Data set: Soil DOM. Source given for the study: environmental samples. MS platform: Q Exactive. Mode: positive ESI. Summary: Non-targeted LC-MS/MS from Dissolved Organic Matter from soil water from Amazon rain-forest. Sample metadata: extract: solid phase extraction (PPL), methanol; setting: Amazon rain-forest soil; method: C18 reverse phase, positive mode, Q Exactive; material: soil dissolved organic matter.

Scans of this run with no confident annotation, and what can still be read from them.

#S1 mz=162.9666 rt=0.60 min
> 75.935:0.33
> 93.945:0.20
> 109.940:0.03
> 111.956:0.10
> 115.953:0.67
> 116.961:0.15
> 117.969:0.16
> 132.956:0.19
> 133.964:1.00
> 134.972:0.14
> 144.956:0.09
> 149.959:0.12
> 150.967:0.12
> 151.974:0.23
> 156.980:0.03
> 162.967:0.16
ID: Likely inorganic or metal-containing ion.

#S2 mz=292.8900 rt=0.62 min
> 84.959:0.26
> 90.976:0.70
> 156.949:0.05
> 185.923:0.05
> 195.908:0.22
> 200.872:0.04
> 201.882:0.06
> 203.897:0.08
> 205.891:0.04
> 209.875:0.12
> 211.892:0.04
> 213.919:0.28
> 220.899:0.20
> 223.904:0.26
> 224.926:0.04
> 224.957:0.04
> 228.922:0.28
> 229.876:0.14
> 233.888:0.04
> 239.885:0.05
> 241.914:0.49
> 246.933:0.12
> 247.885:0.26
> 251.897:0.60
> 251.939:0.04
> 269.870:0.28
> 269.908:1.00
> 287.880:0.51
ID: Likely inorganic or metal-containing ion.

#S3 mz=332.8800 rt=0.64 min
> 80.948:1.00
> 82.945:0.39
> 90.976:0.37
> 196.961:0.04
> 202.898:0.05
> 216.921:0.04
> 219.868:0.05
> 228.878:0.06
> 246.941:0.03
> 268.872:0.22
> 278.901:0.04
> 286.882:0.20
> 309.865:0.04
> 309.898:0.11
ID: Likely inorganic or metal-containing ion.

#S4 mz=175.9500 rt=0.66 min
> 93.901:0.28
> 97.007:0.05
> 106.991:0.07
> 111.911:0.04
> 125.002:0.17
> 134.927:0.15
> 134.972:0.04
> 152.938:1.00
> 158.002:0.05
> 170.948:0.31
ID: Likely inorganic or metal-containing ion.

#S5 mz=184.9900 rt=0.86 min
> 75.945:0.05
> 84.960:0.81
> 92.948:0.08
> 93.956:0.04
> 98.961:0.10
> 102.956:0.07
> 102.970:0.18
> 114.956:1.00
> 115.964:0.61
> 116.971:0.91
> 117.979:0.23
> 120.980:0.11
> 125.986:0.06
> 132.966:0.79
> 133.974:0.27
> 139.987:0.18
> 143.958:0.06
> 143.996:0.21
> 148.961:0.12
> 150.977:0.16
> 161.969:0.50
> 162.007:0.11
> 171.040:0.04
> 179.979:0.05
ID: Likely inorganic or metal-containing ion.

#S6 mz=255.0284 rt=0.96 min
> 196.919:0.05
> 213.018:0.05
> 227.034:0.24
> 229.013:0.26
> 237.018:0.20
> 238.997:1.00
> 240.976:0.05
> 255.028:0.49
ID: Losses from the precursor: H2O to 237.018, CO to 227.034. Ranked ion formulas (unconfirmed): C9H12NaO5S+ (73% of fragment height). If right, neutral C9H12O5S, [M+Na]+. Under C9H12NaO5S+: assigned ions: 238.997 C8H8NaO5S+, 237.018 C9H10NaO4S+, 229.013 C7H10NaO5S+, 227.034 C8H12NaO4S+, 213.018 C7H10NaO4S+.

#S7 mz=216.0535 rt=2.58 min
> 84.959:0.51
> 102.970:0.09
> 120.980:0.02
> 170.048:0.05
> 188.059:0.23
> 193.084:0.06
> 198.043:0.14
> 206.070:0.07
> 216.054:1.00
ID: Reads as calcium adduct ion (CaC7H14NO4+).

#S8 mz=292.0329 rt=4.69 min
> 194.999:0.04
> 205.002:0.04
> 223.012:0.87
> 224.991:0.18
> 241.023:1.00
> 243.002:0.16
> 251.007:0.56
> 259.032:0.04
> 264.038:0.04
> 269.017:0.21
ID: Likely metal adduct ion.

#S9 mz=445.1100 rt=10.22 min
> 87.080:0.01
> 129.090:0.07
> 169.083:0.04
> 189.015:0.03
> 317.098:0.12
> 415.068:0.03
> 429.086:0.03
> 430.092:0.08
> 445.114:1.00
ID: Fragments with one fitting formula: 129.090 C7H13O2+, 87.080 C5H11O+.

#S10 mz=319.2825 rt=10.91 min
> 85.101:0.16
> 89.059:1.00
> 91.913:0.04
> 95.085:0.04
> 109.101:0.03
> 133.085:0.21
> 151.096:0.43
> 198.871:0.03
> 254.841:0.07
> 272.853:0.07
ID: [M+H]+ of C18H38O4; probably Triethylene Glycol Monododecyl Ether, CCCCCCCCCCCCOCCOCCOCCO or a near isomer.
Possible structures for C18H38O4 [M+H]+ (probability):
Triethylene Glycol Monododecyl Ether, CCCCCCCCCCCCOCCOCCOCCO, p=0.79
other, p=0.21
Peaks:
151.096 C6H15O4+ (C12H24 lost)
85.101 C6H13+

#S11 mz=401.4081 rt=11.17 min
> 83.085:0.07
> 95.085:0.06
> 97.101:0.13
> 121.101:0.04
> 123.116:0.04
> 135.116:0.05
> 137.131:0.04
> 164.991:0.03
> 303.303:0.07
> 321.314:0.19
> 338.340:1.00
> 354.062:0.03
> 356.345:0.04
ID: Best ion formula, uncertain: C24H53N2O2+.
Peaks:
338.340 C22H44NO+ (C2H9NO lost)
135.116 C10H15+
123.116 C9H15+
121.101 C9H13+
97.101 C7H13+
95.085 C7H11+
83.085 C6H11+

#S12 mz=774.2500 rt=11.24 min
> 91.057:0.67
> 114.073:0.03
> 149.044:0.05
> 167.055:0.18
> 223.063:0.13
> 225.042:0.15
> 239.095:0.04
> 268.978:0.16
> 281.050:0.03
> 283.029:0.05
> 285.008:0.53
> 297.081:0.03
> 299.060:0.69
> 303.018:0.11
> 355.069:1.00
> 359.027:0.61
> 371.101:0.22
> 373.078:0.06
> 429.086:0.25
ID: Likely siloxane background ion.

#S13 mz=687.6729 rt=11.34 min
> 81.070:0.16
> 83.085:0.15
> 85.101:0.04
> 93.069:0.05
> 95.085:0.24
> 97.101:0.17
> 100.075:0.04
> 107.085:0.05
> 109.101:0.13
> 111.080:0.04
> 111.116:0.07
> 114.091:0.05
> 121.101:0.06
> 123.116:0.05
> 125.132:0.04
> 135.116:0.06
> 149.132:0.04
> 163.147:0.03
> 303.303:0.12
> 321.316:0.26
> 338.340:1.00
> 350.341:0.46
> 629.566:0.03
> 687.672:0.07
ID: [M+H]+ of C45H86N2O2; a weak lead is N-[[[(Z)-docos-13-enoyl]amino]methyl]docos-13-enamide, CCCCCCCCC=CCCCCCCCCCCCC(=O)NCNC(=O)CCCCCCCCCCCC=CCCCCCCCC or something close to it.
Possible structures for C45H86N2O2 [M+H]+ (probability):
N-[[[(Z)-docos-13-enoyl]amino]methyl]docos-13-enamide, CCCCCCCCC=CCCCCCCCCCCCC(=O)NCNC(=O)CCCCCCCCCCCC=CCCCCCCCC, p=0.64
other, p=0.36
Peaks:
687.672 precursor
350.341 C23H44NO+
338.340 C22H44NO+
303.303 C22H39+
149.132 C11H17+
135.116 C10H15+
123.116 C9H15+
121.101 C9H13+
114.091 C6H12NO+
111.116 C8H15+
111.080 C7H11O+
109.101 C8H13+
107.085 C8H11+
97.101 C7H13+
95.085 C7H11+
93.069 C7H9+
85.101 C6H13+
83.085 C6H11+
81.070 C6H9+

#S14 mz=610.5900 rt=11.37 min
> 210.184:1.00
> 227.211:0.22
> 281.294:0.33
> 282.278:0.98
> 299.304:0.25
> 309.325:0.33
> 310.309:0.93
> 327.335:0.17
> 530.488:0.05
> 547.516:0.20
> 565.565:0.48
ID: Ranked ion formulas (unconfirmed): C42H76NO+ (44% of fragment height).

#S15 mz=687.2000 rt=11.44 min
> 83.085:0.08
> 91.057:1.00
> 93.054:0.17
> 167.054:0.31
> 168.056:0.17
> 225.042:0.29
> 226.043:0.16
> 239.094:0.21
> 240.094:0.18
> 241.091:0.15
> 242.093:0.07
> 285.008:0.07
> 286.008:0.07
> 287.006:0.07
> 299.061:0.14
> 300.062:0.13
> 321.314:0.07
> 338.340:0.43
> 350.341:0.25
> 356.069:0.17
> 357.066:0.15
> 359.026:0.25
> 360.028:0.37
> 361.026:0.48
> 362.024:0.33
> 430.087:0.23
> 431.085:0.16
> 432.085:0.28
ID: Fragments with one fitting formula: 93.054 C3H9O3+, 83.085 C6H11+.

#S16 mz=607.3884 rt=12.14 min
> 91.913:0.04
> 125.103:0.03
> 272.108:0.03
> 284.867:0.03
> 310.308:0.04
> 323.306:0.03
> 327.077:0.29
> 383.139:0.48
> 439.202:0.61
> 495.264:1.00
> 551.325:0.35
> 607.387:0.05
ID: Likely formula C38H55O4P ([M+H]+, ion C38H56O4P+).
Possible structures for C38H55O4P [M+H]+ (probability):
CC(C)(C)c1ccc(OP(=O)(Oc2ccc(C(C)(C)C)cc2C(C)(C)C)Oc2ccc(C(C)(C)C)cc2C(C)(C)C)cc1 (in silico), p=0.16
(2-tert-butylphenyl) bis(2,4-ditert-butylphenyl) phosphate, CC(C)(C)c1ccc(OP(=O)(Oc2ccccc2C(C)(C)C)Oc2ccc(C(C)(C)C)cc2C(C)(C)C)c(C(C)(C)C)c1, p=0.04
other, p=0.80
Peaks:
607.387 precursor
551.325 C34H48O4P+ (C4H8 lost)
495.264 C30H40O4P+ (C8H16 lost)
439.202 C26H32O4P+ (C12H24 lost)
383.139 C22H24O4P+
327.077 C18H16O4P+

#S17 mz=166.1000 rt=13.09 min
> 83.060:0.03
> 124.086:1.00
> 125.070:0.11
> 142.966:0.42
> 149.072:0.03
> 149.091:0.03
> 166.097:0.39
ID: No annotation.
